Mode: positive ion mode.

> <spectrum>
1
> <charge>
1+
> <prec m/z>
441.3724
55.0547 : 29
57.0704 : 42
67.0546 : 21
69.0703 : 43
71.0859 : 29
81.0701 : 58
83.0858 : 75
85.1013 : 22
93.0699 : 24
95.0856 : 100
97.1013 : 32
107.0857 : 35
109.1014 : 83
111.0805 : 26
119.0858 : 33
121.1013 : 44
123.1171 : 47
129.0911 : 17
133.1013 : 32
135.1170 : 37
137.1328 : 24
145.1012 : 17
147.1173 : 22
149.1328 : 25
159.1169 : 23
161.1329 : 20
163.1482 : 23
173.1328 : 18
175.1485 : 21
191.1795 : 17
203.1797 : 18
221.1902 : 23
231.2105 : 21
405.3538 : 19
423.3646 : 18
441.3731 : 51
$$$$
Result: Ion formula C30H49O2+; adduct and structure open. This scan alone may not settle the call. Elutes at 8.2 min.
Peak formulas, by exact mass: 55.0547 = C4H7+; 57.0704 = C4H9+; 67.0546 = C5H7+; 69.0703 = C5H9+; 71.0859 = C5H11+; 81.0701 = C6H9+; 83.0858 = C6H11+; 85.1013 = C6H13+; 93.0699 = C7H9+; 95.0856 = C7H11+; 97.1013 = C7H13+; 107.0857 = C8H11+; 109.1014 = C8H13+; 111.0805 = C7H11O+; 119.0858 = C9H11+; 123.1171 = C9H15+; 129.0911 = C7H13O2+; 135.1170 = C10H15+; 137.1328 = C10H17+; 145.1012 = C11H13+; 147.1173 = C11H15+; 149.1328 = C11H17+; 159.1169 = C12H15+; 161.1329 = C12H17+; 163.1482 = C12H19+; 173.1328 = C13H17+; 175.1485 = C13H19+; 191.1795 = C14H23+; 203.1797 = C15H23+; 221.1902 = C15H25O+; 231.2105 = C17H27+; 405.3538 = C30H45+ loss of 2 H2O; 423.3646 = C30H47O+ loss of H2O; 441.3731 = C30H49O2+ (precursor)

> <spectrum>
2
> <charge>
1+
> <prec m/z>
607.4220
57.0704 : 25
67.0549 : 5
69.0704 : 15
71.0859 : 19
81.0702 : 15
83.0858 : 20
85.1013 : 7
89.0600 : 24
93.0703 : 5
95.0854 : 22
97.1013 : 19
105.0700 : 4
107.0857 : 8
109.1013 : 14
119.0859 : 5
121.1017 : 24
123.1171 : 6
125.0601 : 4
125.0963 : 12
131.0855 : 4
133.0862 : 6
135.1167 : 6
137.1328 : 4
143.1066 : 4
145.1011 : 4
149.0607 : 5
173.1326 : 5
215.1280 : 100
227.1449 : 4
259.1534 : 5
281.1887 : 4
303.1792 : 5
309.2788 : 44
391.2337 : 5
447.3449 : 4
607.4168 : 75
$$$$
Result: Candidate ion formulas, none certain: C35H59O8+ (100% of fragment height). Top candidate: [M+H]+ of C35H58O8. Under C35H59O8+: fragment formulas: 391.2337 C19H35O8+, 309.2788 C20H37O2+, 303.1792 C15H27O6+, 259.1534 C13H23O5+, 215.1280 C11H19O4+, 173.1326 C13H17+, 149.0607 C9H9O2+, 145.1011 C11H13+, 143.1066 C8H15O2+, 137.1328 C10H17+, 135.1167 C10H15+, 131.0855 C10H11+, 125.0601 C7H9O2+, 123.1171 C9H15+, 119.0859 C9H11+, 109.1013 C8H13+, 107.0857 C8H11+, 105.0700 C8H9+, 97.1013 C7H13+, 95.0854 C7H11+, 93.0703 C7H9+, 85.1013 C6H13+, 83.0858 C6H11+, 81.0702 C6H9+, 71.0859 C5H11+, 69.0704 C5H9+, 67.0549 C5H7+, 57.0704 C4H9+. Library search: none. Elutes at 8.3 min.

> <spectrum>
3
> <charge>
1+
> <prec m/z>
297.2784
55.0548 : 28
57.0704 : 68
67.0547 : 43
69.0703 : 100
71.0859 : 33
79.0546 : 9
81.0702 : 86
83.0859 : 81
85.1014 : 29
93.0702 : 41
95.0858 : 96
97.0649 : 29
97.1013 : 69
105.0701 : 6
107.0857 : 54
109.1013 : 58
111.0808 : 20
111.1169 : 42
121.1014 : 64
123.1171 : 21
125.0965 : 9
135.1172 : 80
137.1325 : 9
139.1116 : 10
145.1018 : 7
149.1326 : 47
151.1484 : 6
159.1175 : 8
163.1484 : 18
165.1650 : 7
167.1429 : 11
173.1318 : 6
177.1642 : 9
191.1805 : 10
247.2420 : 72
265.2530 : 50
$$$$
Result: A weak lead: FA 18:1 methyl ester, C19H36O2, [M+H]+. Elutes at 8.3 min.
Peak formulas, by exact mass: 55.0548 = C4H7+; 57.0704 = C4H9+; 67.0547 = C5H7+; 69.0703 = C5H9+; 71.0859 = C5H11+; 79.0546 = C6H7+; 81.0702 = C6H9+; 83.0859 = C6H11+; 85.1014 = C6H13+; 93.0702 = C7H9+; 95.0858 = C7H11+; 97.0649 = C6H9O+; 97.1013 = C7H13+; 105.0701 = C8H9+ loss of C11H28O2; 107.0857 = C8H11+ loss of C11H26O2; 109.1013 = C8H13+ loss of C11H24O2; 111.0808 = C7H11O+ loss of C12H26O; 111.1169 = C8H15+ loss of C11H22O2; 123.1171 = C9H15+ loss of C10H22O2; 135.1172 = C10H15+ loss of C9H22O2; 137.1325 = C10H17+ loss of C9H20O2; 139.1116 = C9H15O+ loss of C10H22O; 149.1326 = C11H17+ loss of C8H20O2; 151.1484 = C11H19+ loss of C8H18O2; 163.1484 = C12H19+ loss of C7H18O2; 165.1650 = C12H21+ loss of C7H16O2; 167.1429 = C11H19O+ loss of C8H18O; 247.2420 = C18H31+ loss of CH6O2; 265.2530 = C18H33O+ loss of CH4O

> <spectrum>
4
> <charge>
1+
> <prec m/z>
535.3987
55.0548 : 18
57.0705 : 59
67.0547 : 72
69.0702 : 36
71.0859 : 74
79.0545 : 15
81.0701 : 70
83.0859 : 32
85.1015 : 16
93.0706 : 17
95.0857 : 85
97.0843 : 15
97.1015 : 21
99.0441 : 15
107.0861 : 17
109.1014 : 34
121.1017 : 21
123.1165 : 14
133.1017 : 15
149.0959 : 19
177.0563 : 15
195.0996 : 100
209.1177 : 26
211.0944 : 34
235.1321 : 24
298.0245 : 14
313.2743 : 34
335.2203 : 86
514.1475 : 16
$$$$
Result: By mass alone: 123.1165 C9H15+, 109.1014 C8H13+, 107.0861 C8H11+, 97.1015 C7H13+, 95.0857 C7H11+, 93.0706 C7H9+, 85.1015 C6H13+, 83.0859 C6H11+, 81.0701 C6H9+, 79.0545 C6H7+, 71.0859 C5H11+, 69.0702 C5H9+, 67.0547 C5H7+, 57.0705 C4H9+, 55.0548 C4H7+. No formula scored well. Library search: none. Elutes at 8.4 min.

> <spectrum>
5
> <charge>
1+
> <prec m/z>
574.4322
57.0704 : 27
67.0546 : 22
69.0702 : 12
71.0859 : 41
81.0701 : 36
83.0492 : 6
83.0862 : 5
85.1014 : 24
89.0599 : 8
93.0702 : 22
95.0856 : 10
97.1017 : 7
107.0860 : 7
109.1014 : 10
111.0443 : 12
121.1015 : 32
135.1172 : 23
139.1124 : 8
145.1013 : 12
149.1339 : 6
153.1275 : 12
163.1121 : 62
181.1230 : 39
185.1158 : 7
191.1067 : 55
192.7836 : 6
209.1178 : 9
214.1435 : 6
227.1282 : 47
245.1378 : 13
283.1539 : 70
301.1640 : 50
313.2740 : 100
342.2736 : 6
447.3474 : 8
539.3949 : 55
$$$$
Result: Ion formula probably C31H60NO8+. Elutes at 8.4 min.
Peak formulas, by exact mass: 57.0704 = C4H9+; 67.0546 = C5H7+; 69.0702 = C5H9+; 71.0859 = C5H11+; 81.0701 = C6H9+; 83.0492 = C5H7O+; 83.0862 = C6H11+; 85.1014 = C6H13+; 93.0702 = C7H9+; 95.0856 = C7H11+; 97.1017 = C7H13+; 107.0860 = C8H11+; 109.1014 = C8H13+; 111.0443 = C6H7O2+; 135.1172 = C10H15+; 139.1124 = C9H15O+; 145.1013 = C11H13+; 153.1275 = C10H17O+; 163.1121 = C11H15O+; 181.1230 = C11H17O2+; 191.1067 = C12H15O2+; 209.1178 = C12H17O3+; 214.1435 = C11H20NO3+; 227.1282 = C12H19O4+; 245.1378 = C12H21O5+; 283.1539 = C15H23O5+; 301.1640 = C15H25O6+; 313.2740 = C19H37O3+; 447.3474 = C28H47O4+ loss of C3H13NO4; 539.3949 = C31H55O7+ loss of H2O + NH3

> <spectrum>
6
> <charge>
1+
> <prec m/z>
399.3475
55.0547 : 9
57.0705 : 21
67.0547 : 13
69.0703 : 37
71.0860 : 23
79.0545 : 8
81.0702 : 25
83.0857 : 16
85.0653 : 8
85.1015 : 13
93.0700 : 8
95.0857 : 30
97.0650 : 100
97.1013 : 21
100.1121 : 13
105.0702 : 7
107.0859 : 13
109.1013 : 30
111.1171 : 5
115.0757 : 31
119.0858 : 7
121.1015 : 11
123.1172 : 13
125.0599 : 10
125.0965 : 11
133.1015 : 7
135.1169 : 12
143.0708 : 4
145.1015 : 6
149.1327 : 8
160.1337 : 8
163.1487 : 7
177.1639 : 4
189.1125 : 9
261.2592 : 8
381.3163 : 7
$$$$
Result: C24H47O4+; most likely C24H46O4 as [M+H]+. No structure assigned. Elutes at 8.4 min.
Peak formulas, by exact mass: 55.0547 = C4H7+; 57.0705 = C4H9+; 67.0547 = C5H7+; 69.0703 = C5H9+; 71.0860 = C5H11+; 79.0545 = C6H7+; 81.0702 = C6H9+; 83.0857 = C6H11+; 85.0653 = C5H9O+; 85.1015 = C6H13+; 93.0700 = C7H9+; 95.0857 = C7H11+; 97.0650 = C6H9O+; 97.1013 = C7H13+; 105.0702 = C8H9+; 107.0859 = C8H11+; 109.1013 = C8H13+; 111.1171 = C8H15+; 115.0757 = C6H11O2+; 119.0858 = C9H11+; 123.1172 = C9H15+; 125.0599 = C7H9O2+; 135.1169 = C10H15+; 145.1015 = C11H13+; 149.1327 = C11H17+; 163.1487 = C12H19+; 189.1125 = C9H17O4+

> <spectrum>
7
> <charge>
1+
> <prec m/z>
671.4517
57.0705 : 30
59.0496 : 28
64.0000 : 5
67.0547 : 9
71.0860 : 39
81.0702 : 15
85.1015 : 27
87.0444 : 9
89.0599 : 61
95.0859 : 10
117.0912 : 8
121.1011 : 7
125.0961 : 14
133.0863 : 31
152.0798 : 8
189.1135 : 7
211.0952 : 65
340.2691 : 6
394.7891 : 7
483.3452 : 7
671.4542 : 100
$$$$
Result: By mass alone: 117.0912 C6H13O2+, 95.0859 C7H11+, 89.0599 C4H9O2+, 87.0444 C4H7O2+, 85.1015 C6H13+, 81.0702 C6H9+, 71.0860 C5H11+, 67.0547 C5H7+, 59.0496 C3H7O+, 57.0705 C4H9+. No formula scored well. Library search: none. Elutes at 8.5 min.

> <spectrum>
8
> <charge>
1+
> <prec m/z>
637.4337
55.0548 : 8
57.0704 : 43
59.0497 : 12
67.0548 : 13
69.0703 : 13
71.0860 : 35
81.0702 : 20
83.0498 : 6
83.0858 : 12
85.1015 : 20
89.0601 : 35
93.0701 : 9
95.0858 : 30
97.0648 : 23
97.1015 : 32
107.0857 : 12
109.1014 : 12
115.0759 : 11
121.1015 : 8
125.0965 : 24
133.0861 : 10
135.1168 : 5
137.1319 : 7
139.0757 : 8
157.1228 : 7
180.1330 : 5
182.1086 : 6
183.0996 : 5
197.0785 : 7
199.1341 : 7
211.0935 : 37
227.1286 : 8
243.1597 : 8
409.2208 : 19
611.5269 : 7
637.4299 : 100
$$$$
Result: By mass alone: 157.1228 C9H17O2+, 137.1319 C10H17+, 135.1168 C10H15+, 115.0759 C6H11O2+, 109.1014 C8H13+, 107.0857 C8H11+, 97.1015 C7H13+, 95.0858 C7H11+, 93.0701 C7H9+, 89.0601 C4H9O2+, 85.1015 C6H13+, 83.0858 C6H11+, 83.0498 C5H7O+, 81.0702 C6H9+, 71.0860 C5H11+, 69.0703 C5H9+, 67.0548 C5H7+, 59.0497 C3H7O+, 57.0704 C4H9+, 55.0548 C4H7+. No formula scored well. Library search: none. Elutes at 8.5 min.

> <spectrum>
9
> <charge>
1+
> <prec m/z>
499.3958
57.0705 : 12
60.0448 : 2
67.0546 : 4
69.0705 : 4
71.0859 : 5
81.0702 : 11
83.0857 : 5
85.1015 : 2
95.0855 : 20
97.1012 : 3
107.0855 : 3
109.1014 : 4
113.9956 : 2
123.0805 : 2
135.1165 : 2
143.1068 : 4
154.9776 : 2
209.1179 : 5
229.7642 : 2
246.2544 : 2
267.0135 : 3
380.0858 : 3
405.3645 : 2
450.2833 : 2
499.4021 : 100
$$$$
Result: By mass alone: 135.1165 C10H15+, 109.1014 C8H13+, 107.0855 C8H11+, 97.1012 C7H13+, 95.0855 C7H11+, 85.1015 C6H13+, 83.0857 C6H11+, 81.0702 C6H9+, 71.0859 C5H11+, 69.0705 C5H9+, 67.0546 C5H7+, 60.0448 C2H6NO+, 57.0705 C4H9+. No formula scored well. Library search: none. Elutes at 8.5 min.

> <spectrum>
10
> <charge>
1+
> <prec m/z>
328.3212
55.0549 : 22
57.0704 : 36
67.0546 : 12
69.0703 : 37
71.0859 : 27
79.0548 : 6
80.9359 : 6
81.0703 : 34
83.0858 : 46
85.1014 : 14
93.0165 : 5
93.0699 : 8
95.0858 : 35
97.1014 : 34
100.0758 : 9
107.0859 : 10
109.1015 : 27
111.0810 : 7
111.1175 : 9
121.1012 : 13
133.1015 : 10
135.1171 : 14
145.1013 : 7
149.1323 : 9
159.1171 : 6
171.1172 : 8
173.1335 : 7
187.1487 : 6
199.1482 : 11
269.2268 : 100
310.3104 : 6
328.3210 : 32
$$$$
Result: Ion formula C20H42NO2+; adduct and structure open. Elutes at 8.6 min.
Peak formulas, by exact mass: 55.0549 = C4H7+; 57.0704 = C4H9+; 67.0546 = C5H7+; 69.0703 = C5H9+; 71.0859 = C5H11+; 79.0548 = C6H7+; 81.0703 = C6H9+; 83.0858 = C6H11+; 85.1014 = C6H13+; 93.0699 = C7H9+; 95.0858 = C7H11+; 97.1014 = C7H13+; 100.0758 = C5H10NO+; 107.0859 = C8H11+; 109.1015 = C8H13+; 111.0810 = C7H11O+; 111.1175 = C8H15+; 135.1171 = C10H15+ loss of C10H27NO2; 149.1323 = C11H17+ loss of C9H25NO2; 310.3104 = C20H40NO+ loss of H2O; 328.3210 = C20H42NO2+ (precursor)

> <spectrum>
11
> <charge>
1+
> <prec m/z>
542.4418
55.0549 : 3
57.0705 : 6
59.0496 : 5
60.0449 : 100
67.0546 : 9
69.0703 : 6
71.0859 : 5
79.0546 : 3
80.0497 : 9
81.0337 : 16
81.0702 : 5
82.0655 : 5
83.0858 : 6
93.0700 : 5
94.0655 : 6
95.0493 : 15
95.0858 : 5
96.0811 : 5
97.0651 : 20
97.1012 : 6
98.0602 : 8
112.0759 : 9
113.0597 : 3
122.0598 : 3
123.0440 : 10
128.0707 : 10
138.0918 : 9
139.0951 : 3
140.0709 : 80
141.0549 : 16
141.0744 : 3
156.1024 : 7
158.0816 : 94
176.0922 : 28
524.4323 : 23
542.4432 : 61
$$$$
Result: Ion formula probably C31H60NO6+. This scan alone may not settle the call. Elutes at 8.6 min.
Peak formulas, by exact mass: 57.0705 = C4H9+; 59.0496 = C3H7O+; 60.0449 = C2H6NO+; 67.0546 = C5H7+; 69.0703 = C5H9+; 71.0859 = C5H11+; 80.0497 = C5H6N+; 81.0337 = C5H5O+; 81.0702 = C6H9+; 82.0655 = C5H8N+; 83.0858 = C6H11+; 93.0700 = C7H9+; 94.0655 = C6H8N+; 95.0493 = C6H7O+; 95.0858 = C7H11+; 96.0811 = C6H10N+; 97.0651 = C6H9O+; 97.1012 = C7H13+; 98.0602 = C5H8NO+; 112.0759 = C6H10NO+; 123.0440 = C7H7O2+; 128.0707 = C6H10NO2+; 138.0918 = C8H12NO+; 140.0709 = C7H10NO2+; 141.0549 = C7H9O3+; 156.1024 = C8H14NO2+; 158.0816 = C7H12NO3+; 176.0922 = C7H14NO4+; 524.4323 = C31H58NO5+ loss of H2O; 542.4432 = C31H60NO6+ (precursor)

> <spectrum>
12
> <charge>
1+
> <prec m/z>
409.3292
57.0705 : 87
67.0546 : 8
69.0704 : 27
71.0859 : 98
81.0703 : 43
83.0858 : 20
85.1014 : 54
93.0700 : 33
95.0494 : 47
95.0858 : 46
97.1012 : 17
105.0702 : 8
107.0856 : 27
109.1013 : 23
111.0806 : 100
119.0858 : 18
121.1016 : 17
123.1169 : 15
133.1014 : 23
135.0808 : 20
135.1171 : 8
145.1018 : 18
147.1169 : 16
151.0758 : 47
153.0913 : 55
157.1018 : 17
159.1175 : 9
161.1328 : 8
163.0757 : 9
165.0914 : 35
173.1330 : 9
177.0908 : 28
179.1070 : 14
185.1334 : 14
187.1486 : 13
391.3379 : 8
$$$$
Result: Candidate ion formulas, none certain: C25H45O4+ (100% of fragment height). Under C25H45O4+: main product ions: 187.1486 C14H19+, 185.1334 C14H17+, 179.1070 C11H15O2+, 177.0908 C11H13O2+, 173.1330 C13H17+, 165.0914 C10H13O2+, 163.0757 C10H11O2+, 161.1328 C12H17+, 159.1175 C12H15+, 157.1018 C12H13+, 153.0913 C9H13O2+, 151.0758 C9H11O2+, 147.1169 C11H15+, 145.1018 C11H13+, 135.1171 C10H15+, 123.1169 C9H15+, 119.0858 C9H11+, 111.0806 C7H11O+, 109.1013 C8H13+, 107.0856 C8H11+, 105.0702 C8H9+, 97.1012 C7H13+, 95.0858 C7H11+, 95.0494 C6H7O+, 93.0700 C7H9+, 85.1014 C6H13+, 83.0858 C6H11+, 81.0703 C6H9+, 71.0859 C5H11+, 69.0704 C5H9+, 67.0546 C5H7+, 57.0705 C4H9+. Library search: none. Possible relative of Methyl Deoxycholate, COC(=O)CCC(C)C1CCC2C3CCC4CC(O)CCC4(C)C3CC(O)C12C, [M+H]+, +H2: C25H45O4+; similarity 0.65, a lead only. Elutes at 8.6 min.

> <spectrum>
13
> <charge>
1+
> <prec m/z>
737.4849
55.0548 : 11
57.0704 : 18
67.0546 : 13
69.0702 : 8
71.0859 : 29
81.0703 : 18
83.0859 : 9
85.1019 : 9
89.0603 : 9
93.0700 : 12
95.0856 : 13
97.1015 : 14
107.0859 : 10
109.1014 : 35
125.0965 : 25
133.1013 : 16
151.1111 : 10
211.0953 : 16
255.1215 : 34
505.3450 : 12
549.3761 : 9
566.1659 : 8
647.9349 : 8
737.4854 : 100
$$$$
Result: By mass alone: 109.1014 C8H13+, 107.0859 C8H11+, 97.1015 C7H13+, 95.0856 C7H11+, 93.0700 C7H9+, 89.0603 C4H9O2+, 85.1019 C6H13+, 83.0859 C6H11+, 81.0703 C6H9+, 71.0859 C5H11+, 69.0702 C5H9+, 67.0546 C5H7+, 57.0704 C4H9+, 55.0548 C4H7+. No formula scored well. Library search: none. Elutes at 8.7 min.

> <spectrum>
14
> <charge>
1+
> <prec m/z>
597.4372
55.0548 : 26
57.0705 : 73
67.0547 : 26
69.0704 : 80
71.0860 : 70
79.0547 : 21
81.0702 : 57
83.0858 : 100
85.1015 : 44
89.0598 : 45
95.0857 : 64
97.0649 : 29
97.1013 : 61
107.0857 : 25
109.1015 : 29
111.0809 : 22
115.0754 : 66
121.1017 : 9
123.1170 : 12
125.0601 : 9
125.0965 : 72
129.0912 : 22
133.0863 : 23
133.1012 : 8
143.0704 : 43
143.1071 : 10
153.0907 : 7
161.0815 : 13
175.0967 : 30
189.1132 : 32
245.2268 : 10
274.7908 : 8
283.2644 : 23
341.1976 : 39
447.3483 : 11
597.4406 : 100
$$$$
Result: Candidate ion formulas, none certain: C34H61O8+ (100% of fragment height). Top candidate: [M+H]+ of C34H60O8. Under C34H61O8+: assigned ions: 447.3483 C28H47O4+, 341.1976 C18H29O6+, 283.2644 C18H35O2+, 245.2268 C18H29+, 189.1132 C9H17O4+, 175.0967 C8H15O4+, 161.0815 C7H13O4+, 153.0907 C9H13O2+, 143.1071 C8H15O2+, 143.0704 C7H11O3+, 129.0912 C7H13O2+, 125.0601 C7H9O2+, 123.1170 C9H15+, 115.0754 C6H11O2+, 111.0809 C7H11O+, 109.1015 C8H13+, 107.0857 C8H11+, 97.1013 C7H13+, 97.0649 C6H9O+, 95.0857 C7H11+, 85.1015 C6H13+, 83.0858 C6H11+, 81.0702 C6H9+, 79.0547 C6H7+, 71.0860 C5H11+, 69.0704 C5H9+, 67.0547 C5H7+, 57.0705 C4H9+, 55.0548 C4H7+. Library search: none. Elutes at 8.7 min.

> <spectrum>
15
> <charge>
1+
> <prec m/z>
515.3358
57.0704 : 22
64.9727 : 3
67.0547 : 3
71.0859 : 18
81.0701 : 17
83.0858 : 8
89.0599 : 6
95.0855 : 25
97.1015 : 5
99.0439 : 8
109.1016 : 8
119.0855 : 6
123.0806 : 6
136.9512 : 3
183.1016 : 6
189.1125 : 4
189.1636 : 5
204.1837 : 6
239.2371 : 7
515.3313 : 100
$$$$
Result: Candidate ion formulas, none certain: C31H47O6+ (89% of fragment height). Under C31H47O6+: fragments: 239.2371 C16H31O+, 189.1636 C14H21+, 189.1125 C9H17O4+, 183.1016 C10H15O3+, 119.0855 C9H11+, 109.1016 C8H13+, 99.0439 C5H7O2+, 97.1015 C7H13+, 95.0855 C7H11+, 83.0858 C6H11+, 81.0701 C6H9+, 71.0859 C5H11+, 67.0547 C5H7+, 57.0704 C4H9+. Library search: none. Elutes at 8.7 min.

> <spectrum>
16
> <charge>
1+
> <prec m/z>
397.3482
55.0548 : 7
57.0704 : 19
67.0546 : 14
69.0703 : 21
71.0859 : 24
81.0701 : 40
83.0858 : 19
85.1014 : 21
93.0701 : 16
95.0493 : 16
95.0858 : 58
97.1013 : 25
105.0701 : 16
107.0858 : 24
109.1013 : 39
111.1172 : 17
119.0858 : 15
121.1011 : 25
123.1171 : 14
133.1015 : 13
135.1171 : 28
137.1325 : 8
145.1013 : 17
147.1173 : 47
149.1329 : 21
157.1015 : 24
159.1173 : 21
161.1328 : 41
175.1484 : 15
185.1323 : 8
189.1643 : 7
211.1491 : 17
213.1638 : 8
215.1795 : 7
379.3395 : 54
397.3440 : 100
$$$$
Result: Losses from the precursor: H2O to 379.3395. By mass alone: 161.1328 C12H17+, 159.1173 C12H15+, 157.1015 C12H13+, 149.1329 C11H17+, 147.1173 C11H15+, 145.1013 C11H13+, 137.1325 C10H17+, 135.1171 C10H15+, 123.1171 C9H15+, 119.0858 C9H11+, 111.1172 C8H15+, 109.1013 C8H13+, 107.0858 C8H11+, 105.0701 C8H9+, 97.1013 C7H13+, 95.0858 C7H11+, 95.0493 C6H7O+, 93.0701 C7H9+, 85.1014 C6H13+, 83.0858 C6H11+, 81.0701 C6H9+, 71.0859 C5H11+, 69.0703 C5H9+, 67.0546 C5H7+, 57.0704 C4H9+, 55.0548 C4H7+. No formula scored well. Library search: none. Elutes at 9.0 min.

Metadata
Instrument: Q Exactive
Study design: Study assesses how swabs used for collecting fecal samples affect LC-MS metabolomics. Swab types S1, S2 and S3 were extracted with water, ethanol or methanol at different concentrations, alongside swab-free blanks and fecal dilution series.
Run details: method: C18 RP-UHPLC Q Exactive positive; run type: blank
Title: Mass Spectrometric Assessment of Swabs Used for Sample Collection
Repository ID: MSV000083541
